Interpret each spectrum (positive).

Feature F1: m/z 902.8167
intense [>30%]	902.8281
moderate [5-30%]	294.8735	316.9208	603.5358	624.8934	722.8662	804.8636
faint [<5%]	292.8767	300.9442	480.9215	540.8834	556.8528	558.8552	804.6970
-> Ion formula C57H108NO6+; adduct and structure open. tR 24 s.

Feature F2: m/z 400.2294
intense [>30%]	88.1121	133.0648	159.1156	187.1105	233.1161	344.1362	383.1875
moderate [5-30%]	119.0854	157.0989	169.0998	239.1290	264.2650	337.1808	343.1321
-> Fragments with one fitting formula: 119.0854 C9H11+, 88.1121 C5H14N+. tR 58 s.

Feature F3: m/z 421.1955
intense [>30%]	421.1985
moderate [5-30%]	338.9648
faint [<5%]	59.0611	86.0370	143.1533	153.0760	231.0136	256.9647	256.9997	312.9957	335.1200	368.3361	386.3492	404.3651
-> Fragments with one fitting formula: 143.1533 C8H19N2+, 59.0611 C2H7N2+. tR 63 s.

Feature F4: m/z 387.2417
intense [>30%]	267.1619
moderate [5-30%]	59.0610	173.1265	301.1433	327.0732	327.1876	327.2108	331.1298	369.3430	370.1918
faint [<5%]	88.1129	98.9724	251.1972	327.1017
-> Fragments with one fitting formula: 59.0610 C2H7N2+. Candidate ion formulas, none certain: C18H35N4O3S+ (56% of fragment height). tR 94 s.

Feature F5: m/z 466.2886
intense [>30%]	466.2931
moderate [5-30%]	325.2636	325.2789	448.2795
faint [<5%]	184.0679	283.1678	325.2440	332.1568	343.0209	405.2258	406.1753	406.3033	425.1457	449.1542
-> No annotation. tR 94 s.

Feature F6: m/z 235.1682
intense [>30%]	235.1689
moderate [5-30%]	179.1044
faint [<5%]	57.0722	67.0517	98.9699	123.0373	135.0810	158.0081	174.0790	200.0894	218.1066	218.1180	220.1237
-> Ion C15H23O2+, likely [M+H]+ of C15H22O2; structure open. tR 98 s.

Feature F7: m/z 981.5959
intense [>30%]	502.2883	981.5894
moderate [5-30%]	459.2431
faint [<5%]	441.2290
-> Tentative composition C46H92N2NaO14P2+. Class: Glycerophospholipids. tR 115 s.

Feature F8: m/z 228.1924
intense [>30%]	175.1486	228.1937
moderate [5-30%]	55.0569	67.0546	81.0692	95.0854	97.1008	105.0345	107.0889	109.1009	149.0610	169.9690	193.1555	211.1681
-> Losses from the precursor: H2O + NH3 to 193.1555. tR 187 s.

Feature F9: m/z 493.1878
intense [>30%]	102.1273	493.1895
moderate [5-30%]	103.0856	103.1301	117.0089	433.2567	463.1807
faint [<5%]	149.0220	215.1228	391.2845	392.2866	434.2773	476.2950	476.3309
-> Fragments with one fitting formula: 103.0856 C4H11N2O+, 102.1273 C6H16N+. tR 224 s.

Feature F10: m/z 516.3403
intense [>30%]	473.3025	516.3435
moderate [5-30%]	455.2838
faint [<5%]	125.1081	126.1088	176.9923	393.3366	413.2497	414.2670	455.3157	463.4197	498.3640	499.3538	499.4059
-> Tentative composition C25H52NNaO6P+. This scan alone may not settle the call. tR 235 s.

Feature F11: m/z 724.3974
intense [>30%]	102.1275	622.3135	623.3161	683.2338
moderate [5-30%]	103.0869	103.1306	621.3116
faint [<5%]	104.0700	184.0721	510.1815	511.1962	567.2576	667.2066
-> Fragments with one fitting formula: 103.0869 C4H11N2O+, 102.1275 C6H16N+. tR 287 s.

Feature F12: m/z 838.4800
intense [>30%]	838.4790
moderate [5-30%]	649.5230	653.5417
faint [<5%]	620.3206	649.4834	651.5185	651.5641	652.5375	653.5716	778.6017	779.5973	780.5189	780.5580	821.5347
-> Tentative composition C48H69KN3O7+. This ion alone may not settle the call. tR 320 s.

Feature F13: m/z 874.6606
intense [>30%]	689.6445 [C45H85O4+]	874.6564 [precursor]
moderate [5-30%]	575.4999 [C37H67O4+]	776.6409 [C47H86NO7+ (CH7O3P lost)]	794.6219 [C43H89NO9P+ (C5H4O lost)]
faint [<5%]	601.5171	614.5681
-> Tentative composition C48H93NO10P+. This scan alone may not settle the call. tR 364 s.

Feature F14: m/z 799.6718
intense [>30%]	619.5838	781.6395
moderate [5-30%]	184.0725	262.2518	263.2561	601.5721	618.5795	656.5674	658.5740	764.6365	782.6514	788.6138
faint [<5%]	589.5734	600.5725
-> Ion formula C46H92N2O6P+; adduct and structure open. This scan alone may not settle the call. tR 446 s.

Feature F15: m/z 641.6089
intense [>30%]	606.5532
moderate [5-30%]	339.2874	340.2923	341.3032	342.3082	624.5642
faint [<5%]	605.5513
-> Candidate ion formulas, none certain: C40H81O5+ (66% of fragment height). If right, neutral C40H80O5, [M+H]+. If C40H81O5+: peaks explained: 341.3032 C21H41O3+, 339.2874 C21H39O3+. tR 511 s.

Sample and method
Organism or sample type: Mus musculus
Study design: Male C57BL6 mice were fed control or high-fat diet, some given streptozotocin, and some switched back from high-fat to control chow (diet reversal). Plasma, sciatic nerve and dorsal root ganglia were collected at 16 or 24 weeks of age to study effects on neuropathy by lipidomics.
Time: 24 weeks of age
Strain: C57BL/6
Material: sciatic nerve
Treatment: control diet
Data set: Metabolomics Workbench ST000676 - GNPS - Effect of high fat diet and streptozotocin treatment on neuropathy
